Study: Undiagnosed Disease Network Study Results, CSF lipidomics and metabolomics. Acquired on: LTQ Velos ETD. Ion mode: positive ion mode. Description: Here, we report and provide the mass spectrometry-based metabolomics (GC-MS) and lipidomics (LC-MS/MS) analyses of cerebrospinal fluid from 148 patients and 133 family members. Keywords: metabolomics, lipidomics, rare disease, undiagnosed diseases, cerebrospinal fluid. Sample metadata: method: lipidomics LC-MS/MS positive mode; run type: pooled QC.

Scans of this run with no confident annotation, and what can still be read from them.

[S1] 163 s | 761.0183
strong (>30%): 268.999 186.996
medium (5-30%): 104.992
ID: Reads as salt cluster ion (C18H27O18Na10+).

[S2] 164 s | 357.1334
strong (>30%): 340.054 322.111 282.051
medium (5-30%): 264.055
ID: Ion formula C12H25N2O8S+; adduct and structure open. This scan alone may not settle the call. Much of the strong signal is not assigned to this ion.

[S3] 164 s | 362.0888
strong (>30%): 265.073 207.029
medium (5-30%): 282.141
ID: Likely topiramate, CC1(C)OC2COC3(COS(N)(=O)=O)OC(C)(C)OC3C2O1 or a close isomer (C12H21NO8S, [M+Na]+). Class: Dioxolopyrans. This scan alone may not settle the call.
Peak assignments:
  265.073 C8H18NaO6S+ (C4H3NO2 lost)
Possible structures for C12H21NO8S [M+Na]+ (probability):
  topiramate, CC1(C)OC2COC3(COS(N)(=O)=O)OC(C)(C)OC3C2O1, p=0.87
  not listed, p=0.13

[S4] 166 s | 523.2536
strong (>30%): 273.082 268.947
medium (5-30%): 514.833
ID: [2M+Na]+ of C13H18N2O3, probably Lacosamide, COCC(NC(C)=O)C(=O)NCc1ccccc1. Class: Carboxylic acids and derivatives. This ion alone may not settle the call.
Peak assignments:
  273.082 C7H14N4NaO6+

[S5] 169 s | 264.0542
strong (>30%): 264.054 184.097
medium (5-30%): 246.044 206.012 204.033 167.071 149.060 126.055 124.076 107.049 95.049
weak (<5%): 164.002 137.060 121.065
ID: Best ion formula, uncertain: C9H14NO6S+. This scan alone may not settle the call.
Peak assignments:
  95.049 C6H7O+ (C3H7NO5S lost)
  107.049 C7H7O+ (C2H7NO5S lost)
  121.065 C8H9O+ (CH5NO5S lost)
  124.076 C7H10NO+ (C2H4O5S lost)
  126.055 C6H8NO2+ (C3H6O4S lost)
  137.060 C8H9O2+ (CH5NO4S lost)
  164.002 C4H6NO4S+ (C5H8O2 lost)
  167.071 C9H11O3+ (H3NO3S lost)
  184.097 C9H14NO3+ (SO3 lost)
  204.033 C7H10NO4S+ (C2H4O2 lost)
  206.012 C6H8NO5S+ (C3H6O lost)
  246.044 C9H12NO5S+ (H2O lost)
  264.054 precursor

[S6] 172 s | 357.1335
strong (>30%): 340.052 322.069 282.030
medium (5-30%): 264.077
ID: Ion formula C12H25N2O8S+; adduct and structure open. This scan alone may not settle the call. Much of the strong signal is not assigned to this ion.

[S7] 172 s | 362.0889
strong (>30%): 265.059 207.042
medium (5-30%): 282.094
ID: Likely topiramate, CC1(C)OC2COC3(COS(N)(=O)=O)OC(C)(C)OC3C2O1 or a close isomer (C12H21NO8S, [M+Na]+). Class: Dioxolopyrans. This scan alone may not settle the call.
Possible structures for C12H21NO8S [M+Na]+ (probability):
  topiramate, CC1(C)OC2COC3(COS(N)(=O)=O)OC(C)(C)OC3C2O1, p=0.87
  not listed, p=0.13

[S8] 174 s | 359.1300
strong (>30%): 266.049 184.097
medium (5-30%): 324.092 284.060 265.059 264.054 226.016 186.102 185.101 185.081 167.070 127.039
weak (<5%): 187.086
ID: Best ion formula, uncertain: C12H25N2O8S+. The selected precursor is its M+2 isotope peak.

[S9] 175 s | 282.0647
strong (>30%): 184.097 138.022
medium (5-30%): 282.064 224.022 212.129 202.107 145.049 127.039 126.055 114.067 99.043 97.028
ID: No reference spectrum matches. Candidate ion formulas, none certain: C9H16NO7S+, score 0.16. Precursor loses SO3 to 202.107. Small ions: 126.055 C6H8NO2+, 114.067 C4H8N3O+, 97.028 C5H5O2+.

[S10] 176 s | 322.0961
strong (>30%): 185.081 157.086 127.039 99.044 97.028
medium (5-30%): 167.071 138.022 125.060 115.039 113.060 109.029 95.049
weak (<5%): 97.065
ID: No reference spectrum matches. Candidate ion formulas, none certain: C12H20NO7S+, score 0.82. Under C12H20NO7S+: main product ions: 185.081 C9H13O4+, 167.071 C9H11O3+, 157.086 C8H13O3+, 138.022 C3H8NO3S+, 127.039 C6H7O3+, 125.060 C7H9O2+, 115.039 C5H7O3+, 113.060 C6H9O2+, 109.029 C6H5O2+, 99.044 C5H7O2+, 97.065 C6H9O+, 97.028 C5H5O2+, 95.049 C6H7O+.

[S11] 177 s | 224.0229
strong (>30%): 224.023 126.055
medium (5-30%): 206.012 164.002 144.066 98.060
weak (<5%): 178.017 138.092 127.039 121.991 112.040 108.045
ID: Best ion formula, uncertain: C6H10NO6S+.
Peak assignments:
  98.060 C5H8NO+ (CH2O5S lost)
  108.045 C6H6NO+ (H4O5S lost)
  112.040 C5H6NO2+ (CH4O4S lost)
  121.991 C2H4NO3S+ (C4H6O3 lost)
  126.055 C6H8NO2+ (H2O4S lost)
  127.039 C6H7O3+ (H3NO3S lost)
  144.066 C6H10NO3+ (SO3 lost)
  164.002 C4H6NO4S+ (C2H4O2 lost)
  178.017 C5H8NO4S+ (CH2O2 lost)
  206.012 C6H8NO5S+ (H2O lost)
  224.023 precursor

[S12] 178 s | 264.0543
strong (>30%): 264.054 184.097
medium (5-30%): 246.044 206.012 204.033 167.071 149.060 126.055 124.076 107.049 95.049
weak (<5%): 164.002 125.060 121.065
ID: Best ion formula, uncertain: C9H14NO6S+. This scan alone may not settle the call.
Peak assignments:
  95.049 C6H7O+ (C3H7NO5S lost)
  107.049 C7H7O+ (C2H7NO5S lost)
  121.065 C8H9O+ (CH5NO5S lost)
  124.076 C7H10NO+ (C2H4O5S lost)
  125.060 C7H9O2+ (C2H5NO4S lost)
  126.055 C6H8NO2+ (C3H6O4S lost)
  164.002 C4H6NO4S+ (C5H8O2 lost)
  167.071 C9H11O3+ (H3NO3S lost)
  184.097 C9H14NO3+ (SO3 lost)
  204.033 C7H10NO4S+ (C2H4O2 lost)
  206.012 C6H8NO5S+ (C3H6O lost)
  246.044 C9H12NO5S+ (H2O lost)
  264.054 precursor

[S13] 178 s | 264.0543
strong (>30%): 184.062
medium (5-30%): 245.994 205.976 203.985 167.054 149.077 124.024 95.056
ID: Best ion formula, uncertain: C9H14NO6S+. This scan alone may not settle the call.
Peak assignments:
  124.024 C2H6NO5+ (C7H8OS lost)
  184.062 C8H10NO4+ (CH4O2S lost)
  205.976 C5H4NO6S+ (C4H10 lost)

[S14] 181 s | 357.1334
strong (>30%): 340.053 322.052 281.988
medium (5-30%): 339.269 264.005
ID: Ion formula C12H25N2O8S+; adduct and structure open. This scan alone may not settle the call. Much of the strong signal is not assigned to this ion.

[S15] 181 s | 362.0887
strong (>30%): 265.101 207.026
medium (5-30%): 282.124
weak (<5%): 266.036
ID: Ion formula C12H21NNaO8S+; adduct and structure open. This scan alone may not settle the call. Much of the strong signal is not assigned to this ion.

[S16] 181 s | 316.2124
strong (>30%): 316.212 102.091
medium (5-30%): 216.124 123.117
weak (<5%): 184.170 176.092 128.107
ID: [M+H]+ of C16H29NO5; best candidate, uncertain: COC(=O)CCC(=O)OCCN1C(C)(C)CC(O)CC1(C)C. Class: Fatty Acyls.
Peak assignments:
  102.091 C5H12NO+
  123.117 C9H15+ (C7H15NO5 lost)
  128.107 C7H14NO+ (C9H16O4 lost)
  176.092 C7H14NO4+ (C9H16O lost)
  184.170 C11H22NO+ (C5H8O4 lost)
  216.124 C10H18NO4+ (C6H12O lost)
  316.212 precursor
Possible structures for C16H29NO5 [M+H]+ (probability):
  COC(=O)CCC(=O)OCCN1C(C)(C)CC(O)CC1(C)C, p=0.61
  C=C(CC(=O)OC)OOCCN1C(C)(C)CC(O)CC1(C)C, p=0.07
  COC(=O)CCC(=O)OCCN1C(C)(C)CCC(O)C1(C)C, p=0.05
  not listed, p=0.27

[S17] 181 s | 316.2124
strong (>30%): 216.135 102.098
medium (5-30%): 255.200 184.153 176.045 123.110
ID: Ion formula C16H30NO5+; adduct and structure open. This scan alone may not settle the call. Much of the strong signal is not assigned to this ion.

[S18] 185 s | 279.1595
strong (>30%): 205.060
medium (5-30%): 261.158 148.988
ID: Best ion formula, uncertain: C16H23O4+. This scan alone may not settle the call. Much of the strong signal is not assigned to this ion.

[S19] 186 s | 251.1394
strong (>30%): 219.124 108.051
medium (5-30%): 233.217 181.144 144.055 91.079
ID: Ion formula C13H19N2O3+; adduct and structure open. This scan alone may not settle the call. Much of the strong signal is not assigned to this ion.

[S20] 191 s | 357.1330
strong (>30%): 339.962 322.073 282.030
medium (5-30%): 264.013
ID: Ion formula C12H25N2O8S+; adduct and structure open. This scan alone may not settle the call. Much of the strong signal is not assigned to this ion.

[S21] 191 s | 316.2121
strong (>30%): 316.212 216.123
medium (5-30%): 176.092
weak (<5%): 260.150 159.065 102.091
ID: [M+H]+ of C16H29NO5; best candidate, uncertain: COC(=O)CCC(=O)OCCN1C(C)(C)CC(O)CC1(C)C.
Peak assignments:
  102.091 C5H12NO+
  159.065 C7H11O4+ (C9H19NO lost)
  176.092 C7H14NO4+ (C9H16O lost)
  216.123 C10H18NO4+ (C6H12O lost)
  260.150 C12H22NO5+ (C4H8 lost)
  316.212 precursor
Possible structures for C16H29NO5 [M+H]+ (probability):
  COC(=O)CCC(=O)OCCN1C(C)(C)CC(O)CC1(C)C, p=0.65
  C=C(CC(=O)OC)OOCCN1C(C)(C)CC(O)CC1(C)C, p=0.06
  COC(=O)CCC(=O)OCCN1C(C)(C)CCC(O)C1(C)C, p=0.03
  not listed, p=0.26

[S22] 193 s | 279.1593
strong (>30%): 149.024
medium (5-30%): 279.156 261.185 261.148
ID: C16H23O4+; most likely C16H22O4 as [M+H]+. No structure assigned. Class: Benzene and substituted derivatives.
Peak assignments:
  149.024 C8H5O3+ (C8H18O lost)
Possible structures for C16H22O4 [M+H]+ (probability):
  Dibutyl phthalate, CCCCOC(=O)c1ccccc1C(=O)OCCCC, p=0.30
  Diisobutyl phthalate, CC(C)COC(=O)c1ccccc1C(=O)OCC(C)C, p=0.07
  MEHP, CCCCC(CC)COC(=O)c1ccccc1C(=O)O, p=0.05
  not listed, p=0.58

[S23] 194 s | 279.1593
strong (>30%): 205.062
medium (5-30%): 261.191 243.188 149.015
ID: Ion formula C16H23O4+; adduct and structure open. This scan alone may not settle the call. Much of the strong signal is not assigned to this ion.

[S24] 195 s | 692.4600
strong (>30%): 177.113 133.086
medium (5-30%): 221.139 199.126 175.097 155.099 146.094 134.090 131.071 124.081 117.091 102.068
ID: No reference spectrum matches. No formula scored well. Small ions: 133.086 C6H13O3+, 131.071 C6H11O3+, 117.091 C6H13O2+. Possible markers: 133.086 (polyethylene glycol unit).

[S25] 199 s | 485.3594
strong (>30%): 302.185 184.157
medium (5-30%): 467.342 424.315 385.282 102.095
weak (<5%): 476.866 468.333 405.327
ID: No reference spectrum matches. Candidate ion formulas, none certain: C26H49N2O6+, score 0.31.

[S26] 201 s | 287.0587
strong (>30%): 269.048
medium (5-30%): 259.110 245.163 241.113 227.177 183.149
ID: Best ion formula, uncertain: C15H12ClN2O2+.
Peak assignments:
  269.048 C15H10ClN2O+ (H2O lost)

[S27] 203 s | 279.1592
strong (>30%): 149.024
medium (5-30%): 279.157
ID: C16H23O4+; most likely C16H22O4 as [M+H]+. No structure assigned.
Peak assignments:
  149.024 C8H5O3+ (C8H18O lost)
  279.157 precursor
Possible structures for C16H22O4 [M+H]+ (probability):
  Dibutyl phthalate, CCCCOC(=O)c1ccccc1C(=O)OCCCC, p=0.30
  Diisobutyl phthalate, CC(C)COC(=O)c1ccccc1C(=O)OCC(C)C, p=0.07
  MEHP, CCCCC(CC)COC(=O)c1ccccc1C(=O)O, p=0.05
  not listed, p=0.58

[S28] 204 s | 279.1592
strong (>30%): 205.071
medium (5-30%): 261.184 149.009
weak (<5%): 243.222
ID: Best ion formula, uncertain: C16H23O4+. Much of the strong signal is not assigned to this ion.

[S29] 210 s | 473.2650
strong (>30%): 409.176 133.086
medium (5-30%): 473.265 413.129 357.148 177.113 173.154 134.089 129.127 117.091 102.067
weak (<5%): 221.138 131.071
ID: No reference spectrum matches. No formula scored well. Small ions: 173.154 C10H21O2+, 133.086 C6H13O3+, 117.091 C6H13O2+. Possible markers: 133.086 (polyethylene glycol unit).
